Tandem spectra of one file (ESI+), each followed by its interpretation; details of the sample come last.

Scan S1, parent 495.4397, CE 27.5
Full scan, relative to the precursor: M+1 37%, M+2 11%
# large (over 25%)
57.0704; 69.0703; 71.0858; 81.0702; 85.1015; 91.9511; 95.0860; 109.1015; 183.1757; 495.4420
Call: Tentative composition C31H59O4+. RT 19.0 min.
Peaks: 57.0704 C4H9+; 69.0703 C5H9+; 71.0858 C5H11+; 81.0702 C6H9+; 85.1015 C6H13+; 95.0860 C7H11+; 109.1015 C8H13+; 183.1757 C12H23O+; 495.4420 precursor

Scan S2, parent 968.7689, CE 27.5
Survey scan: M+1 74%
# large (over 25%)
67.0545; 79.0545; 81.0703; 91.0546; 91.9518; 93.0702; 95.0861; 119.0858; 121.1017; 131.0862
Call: By mass alone: 131.0862 C10H11+, 121.1017 C9H13+, 119.0858 C9H11+, 95.0861 C7H11+, 93.0702 C7H9+, 91.0546 C7H7+, 81.0703 C6H9+, 79.0545 C6H7+, 67.0545 C5H7+. Possible markers: 91.0546 (benzyl or tropylium). Formula: undetermined. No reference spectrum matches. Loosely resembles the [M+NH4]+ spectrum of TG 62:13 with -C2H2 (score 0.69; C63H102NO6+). RT 19.0 min.

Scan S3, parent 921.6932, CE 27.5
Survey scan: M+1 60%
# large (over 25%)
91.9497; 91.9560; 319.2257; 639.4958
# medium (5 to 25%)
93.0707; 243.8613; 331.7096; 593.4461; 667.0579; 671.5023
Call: Composition C59H94NaO6+; not identified further. This ion alone may not settle the call. RT 19.0 min.

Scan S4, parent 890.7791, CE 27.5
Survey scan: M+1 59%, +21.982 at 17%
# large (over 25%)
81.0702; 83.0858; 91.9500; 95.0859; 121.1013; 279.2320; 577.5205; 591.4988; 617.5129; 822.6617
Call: Tentative composition C55H104NO7+. RT 19.0 min.
Peaks: 81.0702 C6H9+; 83.0858 C6H11+; 95.0859 C7H11+; 121.1013 C9H13+; 279.2320 C18H31O2+; 577.5205 C37H69O4+; 591.4988 C37H67O5+; 617.5129 C39H69O5+

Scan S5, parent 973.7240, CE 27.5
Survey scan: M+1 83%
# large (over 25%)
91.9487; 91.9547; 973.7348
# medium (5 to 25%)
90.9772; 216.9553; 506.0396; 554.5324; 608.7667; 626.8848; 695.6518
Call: Tentative composition C63H98NaO6+. This ion alone may not settle the call. Much of the strong signal is not assigned to this ion. RT 19.0 min.

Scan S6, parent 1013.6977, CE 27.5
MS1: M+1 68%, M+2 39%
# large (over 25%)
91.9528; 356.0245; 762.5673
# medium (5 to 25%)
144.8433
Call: Tentative composition C65H98KO6+. This ion alone may not settle the call. Much of the strong signal is not assigned to this ion. RT 19.0 min.

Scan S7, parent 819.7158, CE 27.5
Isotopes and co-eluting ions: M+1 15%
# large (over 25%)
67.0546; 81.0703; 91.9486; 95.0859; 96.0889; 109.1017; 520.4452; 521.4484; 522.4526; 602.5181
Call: Tentative composition C50H95N2O6+. This ion alone may not settle the call. Confidence 0.82. RT 19.0 min.
Peaks: 67.0546 C5H7+; 81.0703 C6H9+; 95.0859 C7H11+; 109.1017 C8H13+; 521.4484 C32H59NO4+•; 522.4526 C32H60NO4+; 602.5181 C38H68NO4+

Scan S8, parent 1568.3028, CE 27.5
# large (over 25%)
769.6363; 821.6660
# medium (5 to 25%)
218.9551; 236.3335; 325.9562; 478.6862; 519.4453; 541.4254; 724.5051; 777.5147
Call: Tentative composition C98H176NaO12+. This ion alone may not settle the call. Much of the strong signal is not assigned to this ion. RT 19.0 min.

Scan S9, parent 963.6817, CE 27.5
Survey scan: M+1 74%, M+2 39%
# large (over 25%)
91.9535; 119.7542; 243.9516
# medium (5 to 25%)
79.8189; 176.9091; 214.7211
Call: Tentative composition C61H96KO6+. This ion alone may not settle the call. Much of the strong signal is not assigned to this ion. RT 19.0 min.

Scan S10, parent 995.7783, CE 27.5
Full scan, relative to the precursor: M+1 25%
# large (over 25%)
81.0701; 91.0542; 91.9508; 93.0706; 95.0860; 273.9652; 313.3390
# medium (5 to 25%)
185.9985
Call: By mass alone: 95.0860 C7H11+, 93.0706 C7H9+, 91.0542 C7H7+, 81.0701 C6H9+. Possible markers: 91.0542 (benzyl or tropylium). Formula: undetermined. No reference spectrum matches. RT 19.0 min.

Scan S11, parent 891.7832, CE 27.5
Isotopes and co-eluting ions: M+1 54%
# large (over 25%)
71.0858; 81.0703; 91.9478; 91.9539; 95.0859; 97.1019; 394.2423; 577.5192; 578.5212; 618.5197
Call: Composition C55H104NO7+; not identified further. What was isolated is the M+1 isotope of that ion. Confidence 0.93. RT 19.0 min.

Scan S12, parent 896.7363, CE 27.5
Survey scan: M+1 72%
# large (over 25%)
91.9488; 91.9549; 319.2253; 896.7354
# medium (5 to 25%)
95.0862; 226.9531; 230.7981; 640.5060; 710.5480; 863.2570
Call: Tentative composition C55H100NaO7+. What was isolated is the M+1 isotope of that ion. RT 19.0 min.

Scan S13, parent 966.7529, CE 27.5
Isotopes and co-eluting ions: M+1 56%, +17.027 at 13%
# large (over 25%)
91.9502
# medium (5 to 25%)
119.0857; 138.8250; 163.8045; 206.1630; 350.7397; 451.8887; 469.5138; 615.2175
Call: Tentative composition C63H100NO6+. A better scan would help confirm this. Much of the strong signal is not assigned to this ion. RT 19.0 min.

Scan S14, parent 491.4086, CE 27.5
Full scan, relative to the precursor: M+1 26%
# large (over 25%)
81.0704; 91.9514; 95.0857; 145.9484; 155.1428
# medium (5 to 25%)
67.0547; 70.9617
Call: Composition C31H55O4+; not identified further. Much of the strong signal is not assigned to this ion. RT 19.0 min.

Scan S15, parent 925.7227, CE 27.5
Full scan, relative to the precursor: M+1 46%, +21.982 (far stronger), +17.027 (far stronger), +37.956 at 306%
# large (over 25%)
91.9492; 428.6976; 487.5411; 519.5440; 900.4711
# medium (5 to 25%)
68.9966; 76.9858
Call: Tentative composition C61H97O6+. This ion alone may not settle the call. Much of the strong signal is not assigned to this ion. RT 19.0 min.

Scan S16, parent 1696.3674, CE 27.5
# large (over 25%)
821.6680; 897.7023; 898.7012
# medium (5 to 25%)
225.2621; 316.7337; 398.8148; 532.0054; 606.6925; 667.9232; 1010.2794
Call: Tentative composition C108H184NaO12+. This ion alone may not settle the call. Much of the strong signal is not assigned to this ion. RT 19.0 min.

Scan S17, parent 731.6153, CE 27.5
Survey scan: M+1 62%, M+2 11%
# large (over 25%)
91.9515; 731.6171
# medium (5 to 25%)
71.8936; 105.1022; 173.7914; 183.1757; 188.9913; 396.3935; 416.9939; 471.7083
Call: Composition C44H84NaO6+; not identified further. A better scan would help confirm this. Much of the strong signal is not assigned to this ion. RT 19.0 min.

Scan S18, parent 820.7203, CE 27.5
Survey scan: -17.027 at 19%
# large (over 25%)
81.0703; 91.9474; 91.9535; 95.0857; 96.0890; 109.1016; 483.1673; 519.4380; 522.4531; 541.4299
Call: By mass alone: 109.1016 C8H13+, 95.0857 C7H11+, 81.0703 C6H9+. Formula: undetermined. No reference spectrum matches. RT 19.1 min.

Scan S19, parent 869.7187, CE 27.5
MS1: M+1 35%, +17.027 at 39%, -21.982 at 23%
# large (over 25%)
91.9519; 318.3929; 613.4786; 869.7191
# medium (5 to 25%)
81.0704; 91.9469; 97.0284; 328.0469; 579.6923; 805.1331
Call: Tentative composition C50H97N2O9+. RT 19.1 min.

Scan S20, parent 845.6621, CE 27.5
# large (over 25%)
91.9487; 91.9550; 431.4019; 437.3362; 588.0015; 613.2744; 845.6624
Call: Tentative composition C53H90NaO6+. This ion alone may not settle the call. Much of the strong signal is not assigned to this ion. The spectrum may be mixed. RT 19.1 min.

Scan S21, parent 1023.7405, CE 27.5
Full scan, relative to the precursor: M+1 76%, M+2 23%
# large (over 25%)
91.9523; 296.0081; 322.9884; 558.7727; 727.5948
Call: Composition C67H100NaO6+; not identified further. This ion alone may not settle the call. Much of the strong signal is not assigned to this ion. RT 19.1 min.

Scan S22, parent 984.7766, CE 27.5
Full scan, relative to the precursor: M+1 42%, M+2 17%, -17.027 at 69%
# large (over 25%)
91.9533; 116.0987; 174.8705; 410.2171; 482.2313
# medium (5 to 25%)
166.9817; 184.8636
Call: Tentative composition C58H107NNaO9+. This ion alone may not settle the call. Much of the strong signal is not assigned to this ion. RT 19.1 min.

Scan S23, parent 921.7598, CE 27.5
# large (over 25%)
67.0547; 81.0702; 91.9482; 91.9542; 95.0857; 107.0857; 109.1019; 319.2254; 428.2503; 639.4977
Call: Tentative composition C58H101N2O6+. This ion alone may not settle the call. Confidence 0.56. The spectrum may be mixed. RT 19.1 min.
Peaks: 67.0547 C5H7+; 81.0702 C6H9+; 95.0857 C7H11+; 107.0857 C8H11+; 109.1019 C8H13+; 319.2254 C15H31N2O5+; 639.4977 C41H67O5+

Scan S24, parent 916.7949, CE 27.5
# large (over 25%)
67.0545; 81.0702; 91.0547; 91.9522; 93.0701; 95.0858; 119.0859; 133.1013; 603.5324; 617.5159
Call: Tentative composition C57H106NO7+. A better scan would help confirm this. Confidence 0.79. The spectrum may be mixed. RT 19.1 min.
Peaks: 67.0545 C5H7+; 81.0702 C6H9+; 91.0547 C7H7+; 93.0701 C7H9+; 95.0858 C7H11+; 119.0859 C9H11+; 133.1013 C10H13+; 617.5159 C39H69O5+

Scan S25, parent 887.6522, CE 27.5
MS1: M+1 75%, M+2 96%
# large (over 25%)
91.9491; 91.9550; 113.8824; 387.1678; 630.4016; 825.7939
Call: Composition C55H92KO6+; not identified further. This ion alone may not settle the call. Much of the strong signal is not assigned to this ion. RT 19.1 min.

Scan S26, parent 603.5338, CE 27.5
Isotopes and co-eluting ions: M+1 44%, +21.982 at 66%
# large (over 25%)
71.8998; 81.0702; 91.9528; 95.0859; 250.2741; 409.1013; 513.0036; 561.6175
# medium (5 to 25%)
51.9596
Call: By mass alone: 95.0859 C7H11+, 81.0702 C6H9+. Formula: undetermined. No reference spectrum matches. RT 19.1 min.

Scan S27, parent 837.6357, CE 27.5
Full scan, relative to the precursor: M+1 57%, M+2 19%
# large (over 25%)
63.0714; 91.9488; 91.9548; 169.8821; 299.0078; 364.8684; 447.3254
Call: Tentative composition C51H90KO6+. This ion alone may not settle the call. Much of the strong signal is not assigned to this ion. RT 19.1 min.

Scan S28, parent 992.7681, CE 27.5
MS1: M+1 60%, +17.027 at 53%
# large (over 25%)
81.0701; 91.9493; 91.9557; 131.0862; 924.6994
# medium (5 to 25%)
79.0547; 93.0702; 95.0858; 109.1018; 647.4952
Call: Composition C65H102NO6+; not identified further. Likely class: Glycerolipids. A better scan would help confirm this. Confidence 0.97. RT 19.1 min.
Peaks: 79.0547 C6H7+; 81.0701 C6H9+; 93.0702 C7H9+; 95.0858 C7H11+; 109.1018 C8H13+; 131.0862 C10H11+; 647.4952 C42H65NO4+•; 924.6994 C64H92O4+•

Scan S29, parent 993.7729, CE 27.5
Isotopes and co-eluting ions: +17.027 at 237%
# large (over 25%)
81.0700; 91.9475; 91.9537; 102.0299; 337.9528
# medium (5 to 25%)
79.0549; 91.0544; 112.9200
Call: Tentative composition C65H102NO6+. What was isolated is the M+1 isotope of that ion. RT 19.1 min.

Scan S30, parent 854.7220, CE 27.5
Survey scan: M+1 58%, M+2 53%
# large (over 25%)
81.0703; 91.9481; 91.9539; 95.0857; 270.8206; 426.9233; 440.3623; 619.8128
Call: Tentative composition C54H96NO6+. A better scan would help confirm this. Much of the strong signal is not assigned to this ion. RT 19.1 min.

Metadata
Acquired on: Thermo Q Exactive Orbitrap
Study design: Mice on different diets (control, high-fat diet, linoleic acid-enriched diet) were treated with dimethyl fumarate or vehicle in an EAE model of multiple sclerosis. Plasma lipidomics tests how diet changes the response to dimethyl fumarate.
Run type: pooled QC
Sample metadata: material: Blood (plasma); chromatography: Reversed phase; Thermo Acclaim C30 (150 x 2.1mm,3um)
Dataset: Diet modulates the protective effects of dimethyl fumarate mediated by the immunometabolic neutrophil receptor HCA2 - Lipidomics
